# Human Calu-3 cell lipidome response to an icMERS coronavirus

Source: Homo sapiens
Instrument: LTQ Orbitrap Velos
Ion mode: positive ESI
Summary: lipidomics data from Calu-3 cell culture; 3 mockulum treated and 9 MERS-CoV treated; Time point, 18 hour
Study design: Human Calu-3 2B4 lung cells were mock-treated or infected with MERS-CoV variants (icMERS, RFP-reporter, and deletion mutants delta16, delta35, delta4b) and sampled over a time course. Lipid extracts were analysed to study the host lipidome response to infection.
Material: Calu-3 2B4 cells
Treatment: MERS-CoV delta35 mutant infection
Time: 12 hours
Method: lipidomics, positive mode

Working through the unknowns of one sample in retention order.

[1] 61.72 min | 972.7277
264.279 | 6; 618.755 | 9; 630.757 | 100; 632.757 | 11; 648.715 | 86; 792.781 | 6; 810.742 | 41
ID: The ion is C54H102NO13+. This scan alone may not settle the call.

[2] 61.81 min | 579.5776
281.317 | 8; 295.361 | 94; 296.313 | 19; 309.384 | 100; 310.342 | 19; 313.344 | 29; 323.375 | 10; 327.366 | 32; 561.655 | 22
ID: The ion is C37H75N2O2+. This scan alone may not settle the call. Much of the strong signal is not assigned to this ion.

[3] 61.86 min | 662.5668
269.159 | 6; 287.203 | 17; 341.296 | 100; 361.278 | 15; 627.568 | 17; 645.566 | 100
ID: Ion formula probably C41H76NO5+. This scan alone may not settle the call.

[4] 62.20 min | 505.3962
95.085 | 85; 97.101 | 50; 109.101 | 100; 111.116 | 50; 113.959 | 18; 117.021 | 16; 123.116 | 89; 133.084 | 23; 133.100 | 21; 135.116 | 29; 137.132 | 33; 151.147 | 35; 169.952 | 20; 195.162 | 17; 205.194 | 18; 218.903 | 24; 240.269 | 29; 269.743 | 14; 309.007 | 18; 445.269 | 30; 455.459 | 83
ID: Ion formula probably C30H53N2O4+. This scan alone may not settle the call. Estimated probability 0.80.
Peak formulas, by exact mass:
  95.085: C7H11+
  97.101: C7H13+
  109.101: C8H13+
  111.116: C8H15+
  123.116: C9H15+
  133.100: C10H13+
  135.116: C10H15+
  137.132: C10H17+
  151.147: C11H19+
  205.194: C15H25+

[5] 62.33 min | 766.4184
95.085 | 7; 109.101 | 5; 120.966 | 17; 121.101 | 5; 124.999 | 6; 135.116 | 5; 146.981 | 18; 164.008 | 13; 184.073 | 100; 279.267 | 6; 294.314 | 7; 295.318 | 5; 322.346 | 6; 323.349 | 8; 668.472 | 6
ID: Small ions: 121.101 C9H13+, 95.085 C7H11+.

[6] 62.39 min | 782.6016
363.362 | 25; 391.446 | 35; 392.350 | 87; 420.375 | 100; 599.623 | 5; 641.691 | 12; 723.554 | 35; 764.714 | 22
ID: Ion formula probably C45H85NO7P+. Class: Glycerophospholipids. This scan alone may not settle the call. Estimated probability 0.86.
Peak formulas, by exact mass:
  363.362: C25H47O+
  392.350: C25H46NO2+
  723.554: C42H78NO6P+•

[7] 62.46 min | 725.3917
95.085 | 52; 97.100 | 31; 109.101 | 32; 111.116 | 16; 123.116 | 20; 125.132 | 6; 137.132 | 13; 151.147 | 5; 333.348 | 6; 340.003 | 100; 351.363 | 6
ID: Small ions: 137.132 C10H17+, 125.132 C9H17+, 123.116 C9H15+, 111.116 C8H15+, 109.101 C8H13+, 97.100 C7H13+, 95.085 C7H11+.

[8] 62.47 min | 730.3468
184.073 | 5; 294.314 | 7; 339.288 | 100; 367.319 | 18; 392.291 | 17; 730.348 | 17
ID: Tentative formulas, best first: C31H56NO18+, score 0.10.

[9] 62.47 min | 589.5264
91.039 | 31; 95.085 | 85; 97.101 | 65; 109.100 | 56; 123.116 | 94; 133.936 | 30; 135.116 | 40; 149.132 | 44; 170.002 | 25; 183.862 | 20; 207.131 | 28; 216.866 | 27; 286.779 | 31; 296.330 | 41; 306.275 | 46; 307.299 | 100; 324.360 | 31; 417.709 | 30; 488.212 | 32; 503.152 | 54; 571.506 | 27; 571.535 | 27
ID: Small ions: 149.132 C11H17+, 135.116 C10H15+, 123.116 C9H15+, 109.100 C8H13+, 97.101 C7H13+, 95.085 C7H11+, 91.039 C3H7O3+. Tentative formulas, best first: C37H69N2O3+, score 0.41.

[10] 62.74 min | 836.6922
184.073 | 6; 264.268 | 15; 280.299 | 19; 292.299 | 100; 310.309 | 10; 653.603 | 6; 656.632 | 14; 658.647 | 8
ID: Tentatively the lipid HexCer 44:3;O2 (C50H93NO8, [M+H]+). Estimated probability 0.65.
Peak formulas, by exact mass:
  264.268: C18H34N+
  280.299: C19H38N+
  292.299: C20H38N+
  310.309: C20H40NO+
  656.632: C44H82NO2+
  658.647: C44H84NO2+

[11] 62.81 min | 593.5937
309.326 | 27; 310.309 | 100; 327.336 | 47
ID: [M+H]+ of C38H76N2O2; probably CCCCCCCCCCCCCCCCCC(=O)NCCNC(=O)CCCCCCCCCCCCCCCCC or a near isomer. Class: Fatty Acyls. Estimated probability 0.75.
Peak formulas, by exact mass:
  309.326: C20H41N2+
  310.309: C20H40NO+
  327.336: C20H43N2O+
Chance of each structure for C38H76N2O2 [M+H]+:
  CCCCCCCCCCCCCCCCCC(=O)NCCNC(=O)CCCCCCCCCCCCCCCCC 0.75
  other 0.25

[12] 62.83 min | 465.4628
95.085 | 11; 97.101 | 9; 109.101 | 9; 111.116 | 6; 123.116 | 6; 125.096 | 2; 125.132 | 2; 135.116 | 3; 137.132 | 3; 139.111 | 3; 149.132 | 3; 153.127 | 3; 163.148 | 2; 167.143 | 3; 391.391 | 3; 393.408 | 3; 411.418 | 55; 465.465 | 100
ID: Ion formula probably C31H61O2+. Another ion of the same compound would help confirm this. Estimated probability 0.74.
Peak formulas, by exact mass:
  95.085: C7H11+
  97.101: C7H13+
  109.101: C8H13+
  111.116: C8H15+
  123.116: C9H15+
  125.096: C8H13O+
  125.132: C9H17+
  135.116: C10H15+
  137.132: C10H17+
  139.111: C9H15O+
  149.132: C11H17+
  153.127: C10H17O+
  163.148: C12H19+
  167.143: C11H19O+
  391.391: C27H51O+ (C4H10O lost)
  393.408: C27H53O+ (C4H8O lost)
  411.418: C27H55O2+ (C4H6 lost)
  465.465: C31H61O2+ precursor

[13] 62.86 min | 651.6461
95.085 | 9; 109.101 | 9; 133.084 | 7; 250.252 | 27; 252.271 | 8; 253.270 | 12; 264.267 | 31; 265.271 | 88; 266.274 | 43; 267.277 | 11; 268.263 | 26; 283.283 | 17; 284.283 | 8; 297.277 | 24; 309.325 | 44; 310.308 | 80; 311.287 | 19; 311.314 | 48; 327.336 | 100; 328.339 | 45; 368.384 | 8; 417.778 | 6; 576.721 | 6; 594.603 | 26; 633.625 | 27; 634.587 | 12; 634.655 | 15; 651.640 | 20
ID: Likely inorganic or metal-containing ion. This scan alone may not settle the call. Estimated probability 0.78.

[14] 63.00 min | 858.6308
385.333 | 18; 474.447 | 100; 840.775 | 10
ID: The ion is C51H89NO7P+. This scan alone may not settle the call.

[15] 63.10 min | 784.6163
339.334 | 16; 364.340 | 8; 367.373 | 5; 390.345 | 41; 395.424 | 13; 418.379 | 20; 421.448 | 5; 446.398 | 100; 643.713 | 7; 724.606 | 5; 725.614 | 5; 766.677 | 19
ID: Tentatively the lipid PE 40:1 (C45H88NO8P, [M+H-H2O]+). This scan alone may not settle the call. Estimated probability 0.66.
Peak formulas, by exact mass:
  395.424: C27H55O+
  446.398: C29H52NO2+

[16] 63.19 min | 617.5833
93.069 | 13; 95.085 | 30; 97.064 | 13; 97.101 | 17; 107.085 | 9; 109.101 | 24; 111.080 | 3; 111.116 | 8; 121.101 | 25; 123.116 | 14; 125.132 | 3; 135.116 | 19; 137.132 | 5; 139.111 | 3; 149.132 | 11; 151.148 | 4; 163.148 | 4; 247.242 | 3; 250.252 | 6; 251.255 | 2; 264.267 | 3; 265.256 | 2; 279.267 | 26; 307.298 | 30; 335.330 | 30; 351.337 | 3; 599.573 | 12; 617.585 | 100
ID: Ion formula probably C41H77O3+. This scan alone may not settle the call. Estimated probability 0.75.
Peak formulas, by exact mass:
  93.069: C7H9+
  95.085: C7H11+
  97.064: C6H9O+
  97.101: C7H13+
  107.085: C8H11+
  109.101: C8H13+
  111.080: C7H11O+
  111.116: C8H15+
  121.101: C9H13+
  123.116: C9H15+
  125.132: C9H17+
  135.116: C10H15+
  137.132: C10H17+
  139.111: C9H15O+
  149.132: C11H17+
  151.148: C11H19+
  163.148: C12H19+
  279.267: C19H35O+
  307.298: C21H39O+
  335.330: C23H43O+
  599.573: C41H75O2+ (H2O lost)
  617.585: C41H77O3+ precursor

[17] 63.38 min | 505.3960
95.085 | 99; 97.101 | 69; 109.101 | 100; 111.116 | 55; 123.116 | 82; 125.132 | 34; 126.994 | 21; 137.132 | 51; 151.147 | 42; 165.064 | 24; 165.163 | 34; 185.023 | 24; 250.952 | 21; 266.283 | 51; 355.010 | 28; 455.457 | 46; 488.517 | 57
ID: Ion formula probably C30H53N2O4+. This scan alone may not settle the call. Estimated probability 0.78.
Peak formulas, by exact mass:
  95.085: C7H11+
  97.101: C7H13+
  109.101: C8H13+
  111.116: C8H15+
  123.116: C9H15+
  125.132: C9H17+
  137.132: C10H17+
  151.147: C11H19+
  165.163: C12H21+
  266.283: C18H36N+

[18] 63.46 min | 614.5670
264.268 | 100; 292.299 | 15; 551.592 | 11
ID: Ion formula probably C37H76NO5+. Class: Glycerolipids. This scan alone may not settle the call. Estimated probability 0.84.
Peak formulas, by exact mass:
  264.268: C18H34N+
  292.299: C20H38N+

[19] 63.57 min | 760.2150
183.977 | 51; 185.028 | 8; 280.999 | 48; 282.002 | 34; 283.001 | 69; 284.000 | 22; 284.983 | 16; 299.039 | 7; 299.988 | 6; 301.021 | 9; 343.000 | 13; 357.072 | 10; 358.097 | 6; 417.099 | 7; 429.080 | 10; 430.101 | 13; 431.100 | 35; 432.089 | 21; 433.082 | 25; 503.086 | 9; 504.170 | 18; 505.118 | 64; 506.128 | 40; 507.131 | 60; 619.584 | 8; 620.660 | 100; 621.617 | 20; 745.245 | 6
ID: Likely siloxane background ion. This scan alone may not settle the call. Estimated probability 0.93.
